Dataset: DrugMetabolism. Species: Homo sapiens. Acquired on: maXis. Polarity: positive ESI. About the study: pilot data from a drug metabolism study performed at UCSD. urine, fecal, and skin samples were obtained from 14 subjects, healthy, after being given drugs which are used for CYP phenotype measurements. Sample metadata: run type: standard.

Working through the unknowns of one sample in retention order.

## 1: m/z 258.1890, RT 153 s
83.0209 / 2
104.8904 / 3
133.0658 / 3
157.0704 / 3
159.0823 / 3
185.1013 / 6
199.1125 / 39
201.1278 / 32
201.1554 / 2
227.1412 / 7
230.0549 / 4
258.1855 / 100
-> Formula candidates: C14H28NOS+ (58% of fragment height). The first would be C14H27NOS as [M+H]+. Under C14H28NOS+: main product ions: 201.1278 C11H21OS+, 199.1125 C11H19OS+, 159.0823 C8H15OS+. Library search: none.

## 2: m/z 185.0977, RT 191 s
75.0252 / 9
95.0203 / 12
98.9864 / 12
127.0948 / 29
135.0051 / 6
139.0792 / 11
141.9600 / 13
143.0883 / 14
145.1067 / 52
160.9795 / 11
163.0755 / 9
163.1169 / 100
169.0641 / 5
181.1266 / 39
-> Best ion formula, uncertain: C13H13O+. May be an in-source fragment. Some main peaks are unassigned, so the spectrum may be mixed.

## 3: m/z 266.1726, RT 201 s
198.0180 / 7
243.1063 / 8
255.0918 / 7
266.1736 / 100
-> The ion is C13H25NNaO3+. This ion alone may not settle the call.

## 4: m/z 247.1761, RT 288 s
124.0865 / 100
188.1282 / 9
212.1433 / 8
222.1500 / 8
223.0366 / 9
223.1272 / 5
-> Formula candidates: C10H23N4O3+ (54% of fragment height). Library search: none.

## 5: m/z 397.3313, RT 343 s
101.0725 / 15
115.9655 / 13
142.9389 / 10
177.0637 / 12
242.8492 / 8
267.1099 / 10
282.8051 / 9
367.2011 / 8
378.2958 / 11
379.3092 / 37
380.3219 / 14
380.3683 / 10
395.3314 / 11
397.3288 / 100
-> Best ion formula, uncertain: C22H46NaO4+. This ion alone may not settle the call.

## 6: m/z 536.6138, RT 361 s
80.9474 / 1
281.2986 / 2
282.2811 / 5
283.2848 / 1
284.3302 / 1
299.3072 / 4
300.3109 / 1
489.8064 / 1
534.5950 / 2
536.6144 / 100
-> Best ion formula, uncertain: C37H78N+.

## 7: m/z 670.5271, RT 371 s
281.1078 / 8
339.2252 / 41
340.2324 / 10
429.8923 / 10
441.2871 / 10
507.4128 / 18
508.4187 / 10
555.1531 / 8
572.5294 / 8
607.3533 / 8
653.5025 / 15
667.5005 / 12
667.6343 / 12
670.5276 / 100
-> Losses from the precursor: NH3 to 653.5025. Formula candidates: C38H72NO8+ (64% of fragment height). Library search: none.

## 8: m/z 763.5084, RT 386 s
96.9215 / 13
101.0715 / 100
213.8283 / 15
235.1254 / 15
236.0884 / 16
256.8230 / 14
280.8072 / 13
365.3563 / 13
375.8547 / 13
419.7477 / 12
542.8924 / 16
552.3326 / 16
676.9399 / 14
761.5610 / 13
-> Best ion formula, uncertain: C42H76KO9+. This ion alone may not settle the call. Some main peaks are unassigned, so the spectrum may be mixed.
